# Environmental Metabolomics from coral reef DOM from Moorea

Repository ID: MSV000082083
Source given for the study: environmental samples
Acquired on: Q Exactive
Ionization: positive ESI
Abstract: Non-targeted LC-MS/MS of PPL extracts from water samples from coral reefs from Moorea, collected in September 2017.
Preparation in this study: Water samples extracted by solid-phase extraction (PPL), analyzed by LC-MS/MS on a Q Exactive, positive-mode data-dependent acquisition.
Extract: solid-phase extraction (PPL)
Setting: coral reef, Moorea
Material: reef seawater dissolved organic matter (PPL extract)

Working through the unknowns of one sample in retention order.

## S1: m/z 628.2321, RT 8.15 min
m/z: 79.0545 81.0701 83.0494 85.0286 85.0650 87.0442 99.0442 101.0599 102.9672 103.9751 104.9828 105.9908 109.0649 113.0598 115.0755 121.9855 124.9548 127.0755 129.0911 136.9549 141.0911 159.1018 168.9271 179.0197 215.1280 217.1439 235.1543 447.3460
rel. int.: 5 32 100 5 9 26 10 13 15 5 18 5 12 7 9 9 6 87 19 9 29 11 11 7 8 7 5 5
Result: Fragments with one fitting formula: 159.1018 C8H15O3+, 141.0911 C8H13O2+, 129.0911 C7H13O2+, 127.0755 C7H11O2+, 115.0755 C6H11O2+, 113.0598 C6H9O2+, 109.0649 C7H9O+, 101.0599 C5H9O2+, 99.0442 C5H7O2+, 87.0442 C4H7O2+, 85.0650 C5H9O+, 85.0286 C4H5O2+, 83.0494 C5H7O+, 81.0701 C6H9+. No confident formula. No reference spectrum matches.

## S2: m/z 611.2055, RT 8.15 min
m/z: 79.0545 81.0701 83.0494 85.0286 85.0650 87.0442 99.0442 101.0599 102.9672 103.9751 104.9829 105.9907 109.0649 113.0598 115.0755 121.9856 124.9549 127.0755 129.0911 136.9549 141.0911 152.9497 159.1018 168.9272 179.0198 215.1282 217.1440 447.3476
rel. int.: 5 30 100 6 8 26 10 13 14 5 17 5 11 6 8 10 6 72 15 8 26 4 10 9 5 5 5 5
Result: Fragments with one fitting formula: 159.1018 C8H15O3+, 141.0911 C8H13O2+, 129.0911 C7H13O2+, 127.0755 C7H11O2+, 115.0755 C6H11O2+, 113.0598 C6H9O2+, 109.0649 C7H9O+, 101.0599 C5H9O2+, 99.0442 C5H7O2+, 87.0442 C4H7O2+, 85.0650 C5H9O+, 85.0286 C4H5O2+, 83.0494 C5H7O+, 81.0701 C6H9+. No confident formula. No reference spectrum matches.

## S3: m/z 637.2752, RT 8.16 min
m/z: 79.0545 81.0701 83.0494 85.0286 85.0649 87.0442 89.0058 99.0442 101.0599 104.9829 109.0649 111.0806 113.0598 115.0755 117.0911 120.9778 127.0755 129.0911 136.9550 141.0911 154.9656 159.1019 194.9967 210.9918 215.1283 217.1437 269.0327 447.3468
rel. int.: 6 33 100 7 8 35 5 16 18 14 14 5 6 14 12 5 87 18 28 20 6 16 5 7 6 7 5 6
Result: Tentative formulas, best first: C25H51O14P2+, score 0.70; C34H41N2O10+, score 0.09. The first would be C25H50O14P2 as [M+H]+. Assuming C25H51O14P2+: peaks explained: 217.1437 C11H21O4+, 215.1283 C11H19O4+, 210.9918 C5H9O5P2+, 194.9967 C5H9O4P2+, 159.1019 C8H15O3+, 154.9656 C2H5O4P2+, 141.0911 C8H13O2+, 136.9550 C2H3O3P2+, 129.0911 C7H13O2+, 127.0755 C7H11O2+, 120.9778 C2HO6+, 117.0911 C6H13O2+, 115.0755 C6H11O2+, 113.0598 C6H9O2+, 111.0806 C7H11O+, 109.0649 C7H9O+, 104.9829 C2HO5+, 101.0599 C5H9O2+, 99.0442 C5H7O2+, 87.0442 C4H7O2+, 85.0649 C5H9O+, 85.0286 C4H5O2+, 83.0494 C5H7O+, 81.0701 C6H9+, 79.0545 C6H7+. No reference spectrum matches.

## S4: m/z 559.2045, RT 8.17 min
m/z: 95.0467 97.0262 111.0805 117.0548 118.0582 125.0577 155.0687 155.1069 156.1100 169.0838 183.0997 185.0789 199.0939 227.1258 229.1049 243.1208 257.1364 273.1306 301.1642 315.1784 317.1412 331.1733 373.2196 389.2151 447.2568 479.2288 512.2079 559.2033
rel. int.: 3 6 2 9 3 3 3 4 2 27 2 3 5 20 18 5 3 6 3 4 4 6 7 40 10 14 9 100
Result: Fragments with one fitting formula: 155.1069 C9H15O2+, 117.0548 C5H9O3+, 111.0805 C7H11O+. No confident formula. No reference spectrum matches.

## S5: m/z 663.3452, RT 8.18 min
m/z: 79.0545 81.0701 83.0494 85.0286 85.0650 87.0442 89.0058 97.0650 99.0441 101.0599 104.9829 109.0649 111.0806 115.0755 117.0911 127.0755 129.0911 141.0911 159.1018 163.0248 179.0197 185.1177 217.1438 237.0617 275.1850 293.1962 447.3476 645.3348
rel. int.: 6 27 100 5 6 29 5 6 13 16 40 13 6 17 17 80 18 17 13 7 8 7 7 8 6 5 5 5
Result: Fragments with one fitting formula: 159.1018 C8H15O3+, 141.0911 C8H13O2+, 129.0911 C7H13O2+, 127.0755 C7H11O2+, 117.0911 C6H13O2+, 115.0755 C6H11O2+, 111.0806 C7H11O+, 109.0649 C7H9O+, 101.0599 C5H9O2+, 99.0441 C5H7O2+, 97.0650 C6H9O+, 87.0442 C4H7O2+, 85.0650 C5H9O+, 85.0286 C4H5O2+, 83.0494 C5H7O+, 81.0701 C6H9+, 79.0545 C6H7+. No confident formula. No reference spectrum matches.

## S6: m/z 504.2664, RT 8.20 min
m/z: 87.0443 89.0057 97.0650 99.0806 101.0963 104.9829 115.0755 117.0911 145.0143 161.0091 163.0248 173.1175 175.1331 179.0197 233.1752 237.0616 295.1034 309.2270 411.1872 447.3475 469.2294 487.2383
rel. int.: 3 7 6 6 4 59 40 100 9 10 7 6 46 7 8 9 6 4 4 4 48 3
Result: Ion formula probably C21H46NO8S2+.
Peaks: m/z 469.2294 C21H41O7S2+ loss of H2O + NH3 | m/z 233.1752 C12H25O4+ | m/z 175.1331 C9H19O3+ | m/z 173.1175 C9H17O3+ | m/z 117.0911 C6H13O2+ | m/z 115.0755 C6H11O2+ | m/z 99.0806 C6H11O+ | m/z 97.0650 C6H9O+ | m/z 89.0057 C3H5OS+

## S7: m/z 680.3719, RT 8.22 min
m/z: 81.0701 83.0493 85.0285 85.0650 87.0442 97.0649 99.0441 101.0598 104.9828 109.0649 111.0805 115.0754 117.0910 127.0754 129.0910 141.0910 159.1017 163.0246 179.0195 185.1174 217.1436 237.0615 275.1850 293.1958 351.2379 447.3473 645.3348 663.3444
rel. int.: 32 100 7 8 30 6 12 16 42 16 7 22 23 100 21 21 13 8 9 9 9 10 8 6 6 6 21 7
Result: Precursor loses H2O + NH3 to 645.3348. Fragments with one fitting formula: 159.1017 C8H15O3+, 141.0910 C8H13O2+, 129.0910 C7H13O2+, 127.0754 C7H11O2+, 117.0910 C6H13O2+, 115.0754 C6H11O2+, 111.0805 C7H11O+, 109.0649 C7H9O+, 101.0598 C5H9O2+, 99.0441 C5H7O2+, 97.0649 C6H9O+, 87.0442 C4H7O2+, 85.0650 C5H9O+, 85.0285 C4H5O2+, 83.0493 C5H7O+, 81.0701 C6H9+. No confident formula. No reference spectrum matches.

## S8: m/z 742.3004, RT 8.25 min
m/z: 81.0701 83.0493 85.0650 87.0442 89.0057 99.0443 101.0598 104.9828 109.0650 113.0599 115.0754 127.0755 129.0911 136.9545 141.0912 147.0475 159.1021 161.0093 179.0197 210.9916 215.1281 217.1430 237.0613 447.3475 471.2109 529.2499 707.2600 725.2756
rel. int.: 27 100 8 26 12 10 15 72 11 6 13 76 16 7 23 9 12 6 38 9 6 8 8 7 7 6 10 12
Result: Fragments with one fitting formula: 159.1021 C8H15O3+, 141.0912 C8H13O2+, 129.0911 C7H13O2+, 127.0755 C7H11O2+, 115.0754 C6H11O2+, 113.0599 C6H9O2+, 109.0650 C7H9O+, 101.0598 C5H9O2+, 99.0443 C5H7O2+, 87.0442 C4H7O2+, 85.0650 C5H9O+, 83.0493 C5H7O+, 81.0701 C6H9+. No confident formula. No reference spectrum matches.

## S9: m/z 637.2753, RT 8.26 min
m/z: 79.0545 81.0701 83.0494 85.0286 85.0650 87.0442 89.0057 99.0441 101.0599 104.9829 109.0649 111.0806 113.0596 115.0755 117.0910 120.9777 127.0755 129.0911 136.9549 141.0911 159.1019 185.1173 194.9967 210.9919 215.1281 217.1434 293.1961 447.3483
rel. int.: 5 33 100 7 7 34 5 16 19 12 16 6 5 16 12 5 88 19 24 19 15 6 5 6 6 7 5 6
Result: Tentative formulas, best first: C25H51O14P2+, score 0.61; C30H47NaO11P+, score 0.22; C34H41N2O10+, score 0.15. The first would be C25H50O14P2 as [M+H]+. Assuming C25H51O14P2+: fragments: 293.1961 C14H29O6+, 217.1434 C11H21O4+, 215.1281 C11H19O4+, 210.9919 C5H9O5P2+, 194.9967 C5H9O4P2+, 185.1173 C10H17O3+, 159.1019 C8H15O3+, 141.0911 C8H13O2+, 136.9549 C2H3O3P2+, 129.0911 C7H13O2+, 127.0755 C7H11O2+, 120.9777 C2HO6+, 117.0910 C6H13O2+, 115.0755 C6H11O2+, 113.0596 C6H9O2+, 111.0806 C7H11O+, 109.0649 C7H9O+, 104.9829 C2HO5+, 101.0599 C5H9O2+, 99.0441 C5H7O2+, 87.0442 C4H7O2+, 85.0650 C5H9O+, 85.0286 C4H5O2+, 83.0494 C5H7O+, 81.0701 C6H9+, 79.0545 C6H7+. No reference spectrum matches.

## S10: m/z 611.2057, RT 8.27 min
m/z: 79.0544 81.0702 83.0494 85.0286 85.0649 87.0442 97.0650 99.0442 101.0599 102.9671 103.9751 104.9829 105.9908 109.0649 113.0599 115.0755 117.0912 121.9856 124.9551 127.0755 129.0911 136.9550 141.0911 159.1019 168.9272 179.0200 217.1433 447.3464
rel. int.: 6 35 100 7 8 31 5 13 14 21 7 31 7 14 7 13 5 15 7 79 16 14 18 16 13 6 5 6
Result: Fragments with one fitting formula: 159.1019 C8H15O3+, 141.0911 C8H13O2+, 129.0911 C7H13O2+, 127.0755 C7H11O2+, 117.0912 C6H13O2+, 115.0755 C6H11O2+, 113.0599 C6H9O2+, 109.0649 C7H9O+, 101.0599 C5H9O2+, 99.0442 C5H7O2+, 97.0650 C6H9O+, 87.0442 C4H7O2+, 85.0649 C5H9O+, 85.0286 C4H5O2+, 83.0494 C5H7O+, 81.0702 C6H9+, 79.0544 C6H7+. No confident formula. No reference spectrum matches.

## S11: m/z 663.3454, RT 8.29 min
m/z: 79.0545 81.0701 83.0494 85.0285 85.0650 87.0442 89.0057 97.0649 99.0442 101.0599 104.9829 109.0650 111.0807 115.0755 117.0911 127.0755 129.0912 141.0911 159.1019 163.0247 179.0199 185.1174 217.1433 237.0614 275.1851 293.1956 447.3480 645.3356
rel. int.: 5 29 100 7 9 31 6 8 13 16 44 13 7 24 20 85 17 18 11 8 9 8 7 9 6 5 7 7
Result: Fragments with one fitting formula: 159.1019 C8H15O3+, 141.0911 C8H13O2+, 129.0912 C7H13O2+, 127.0755 C7H11O2+, 117.0911 C6H13O2+, 115.0755 C6H11O2+, 111.0807 C7H11O+, 109.0650 C7H9O+, 101.0599 C5H9O2+, 99.0442 C5H7O2+, 97.0649 C6H9O+, 87.0442 C4H7O2+, 85.0650 C5H9O+, 85.0285 C4H5O2+, 83.0494 C5H7O+, 81.0701 C6H9+, 79.0545 C6H7+. No confident formula. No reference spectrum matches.

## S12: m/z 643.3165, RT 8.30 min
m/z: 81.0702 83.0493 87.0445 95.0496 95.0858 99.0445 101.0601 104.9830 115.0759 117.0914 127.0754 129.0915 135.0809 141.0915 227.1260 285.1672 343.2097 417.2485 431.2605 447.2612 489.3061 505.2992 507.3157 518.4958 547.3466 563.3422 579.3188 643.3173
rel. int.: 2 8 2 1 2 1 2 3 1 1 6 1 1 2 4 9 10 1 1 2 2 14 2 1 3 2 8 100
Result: Fragments with one fitting formula: 141.0915 C8H13O2+, 135.0809 C9H11O+, 129.0915 C7H13O2+, 127.0754 C7H11O2+, 117.0914 C6H13O2+, 115.0759 C6H11O2+, 101.0601 C5H9O2+, 99.0445 C5H7O2+, 95.0858 C7H11+, 95.0496 C6H7O+, 87.0445 C4H7O2+, 83.0493 C5H7O+, 81.0702 C6H9+. No confident formula. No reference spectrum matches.

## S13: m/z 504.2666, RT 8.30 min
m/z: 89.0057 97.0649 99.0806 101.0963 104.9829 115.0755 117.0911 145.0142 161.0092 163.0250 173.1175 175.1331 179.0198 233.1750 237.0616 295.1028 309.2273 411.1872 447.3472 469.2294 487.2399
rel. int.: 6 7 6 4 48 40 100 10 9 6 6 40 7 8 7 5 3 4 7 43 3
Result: Ion formula probably C21H46NO8S2+.
Peaks: m/z 469.2294 C21H41O7S2+ loss of H2O + NH3 | m/z 411.1872 C18H35O6S2+ loss of C3H11NO2 | m/z 233.1750 C12H25O4+ | m/z 175.1331 C9H19O3+ | m/z 173.1175 C9H17O3+ | m/z 163.0250 C6H11OS2+ | m/z 117.0911 C6H13O2+ | m/z 115.0755 C6H11O2+ | m/z 101.0963 C6H13O+ | m/z 99.0806 C6H11O+ | m/z 97.0649 C6H9O+ | m/z 89.0057 C3H5OS+

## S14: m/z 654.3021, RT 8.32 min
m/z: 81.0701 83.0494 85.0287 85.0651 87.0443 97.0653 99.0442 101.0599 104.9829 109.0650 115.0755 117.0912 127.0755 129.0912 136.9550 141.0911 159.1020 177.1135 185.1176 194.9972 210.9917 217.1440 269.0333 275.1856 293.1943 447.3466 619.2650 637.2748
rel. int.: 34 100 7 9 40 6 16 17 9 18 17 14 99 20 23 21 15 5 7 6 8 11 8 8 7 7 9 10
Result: Precursor loses NH3 to 637.2748. Fragments with one fitting formula: 159.1020 C8H15O3+, 141.0911 C8H13O2+, 129.0912 C7H13O2+, 127.0755 C7H11O2+, 117.0912 C6H13O2+, 115.0755 C6H11O2+, 109.0650 C7H9O+, 101.0599 C5H9O2+, 99.0442 C5H7O2+, 97.0653 C6H9O+, 87.0443 C4H7O2+, 85.0651 C5H9O+, 85.0287 C4H5O2+, 83.0494 C5H7O+, 81.0701 C6H9+. Tentative formulas, best first: C34H44N3O10+, score 0.35. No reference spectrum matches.

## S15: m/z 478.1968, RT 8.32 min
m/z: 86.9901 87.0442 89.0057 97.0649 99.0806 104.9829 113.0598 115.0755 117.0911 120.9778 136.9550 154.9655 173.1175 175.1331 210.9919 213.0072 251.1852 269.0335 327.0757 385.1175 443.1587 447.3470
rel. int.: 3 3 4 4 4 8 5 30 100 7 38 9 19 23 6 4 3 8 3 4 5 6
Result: Fragments with one fitting formula: 173.1175 C9H17O3+, 117.0911 C6H13O2+, 115.0755 C6H11O2+, 113.0598 C6H9O2+. No confident formula. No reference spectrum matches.
